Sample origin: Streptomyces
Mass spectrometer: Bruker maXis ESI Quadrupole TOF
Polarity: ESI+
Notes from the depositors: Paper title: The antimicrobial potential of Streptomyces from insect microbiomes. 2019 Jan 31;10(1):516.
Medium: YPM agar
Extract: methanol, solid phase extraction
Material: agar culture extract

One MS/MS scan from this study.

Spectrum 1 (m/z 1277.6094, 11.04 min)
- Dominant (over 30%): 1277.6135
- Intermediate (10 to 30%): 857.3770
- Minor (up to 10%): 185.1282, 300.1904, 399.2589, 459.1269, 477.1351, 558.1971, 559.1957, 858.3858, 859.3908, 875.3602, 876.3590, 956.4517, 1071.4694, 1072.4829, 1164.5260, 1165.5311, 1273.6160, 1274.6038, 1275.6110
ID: Likely Actinomycin D-CD, CCC(C)C1NC(=O)C(NC(=O)c2cccc3oc4c(C)c(=O)c(N)c(C(=O)NC5C(=O)NC(C(C)C)C(=O)N6CCCC6C(=O)N(C)CC(=O)N(C)C(C(C)C)C(=O)OC5C)c-4nc23)C(C)OC(=O)C(C(C)C)N(C)C(=O)CN(C)C(=O)C2CCCN2C1=O or a close isomer (C62H86N12O16, [M+Na]+).
Candidates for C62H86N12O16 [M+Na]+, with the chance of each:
- 0.17 Actinomycin D-CD, CCC(C)C1NC(=O)C(NC(=O)c2cccc3oc4c(C)c(=O)c(N)c(C(=O)NC5C(=O)NC(C(C)C)C(=O)N6CCCC6C(=O)N(C)CC(=O)N(C)C(C(C)C)C(=O)OC5C)c-4nc23)C(C)OC(=O)C(C(C)C)N(C)C(=O)CN(C)C(=O)C2CCCN2C1=O
- 0.05 Actinomycin D, Cc1c2oc3c(C)ccc(C(=O)NC4C(=O)NC(C(C)C)C(=O)N5CCCC5C(=O)N(C)CC(=O)N(C)C(C(C)C)C(=O)OC4C)c3nc-2c(C(=O)NC2C(=O)NC(C(C)C)C(=O)N3CCCC3C(=O)N(C)CC(=O)N(C)C(C(C)C)C(=O)OC2C)c(N)c1=O
- 0.78 none of these
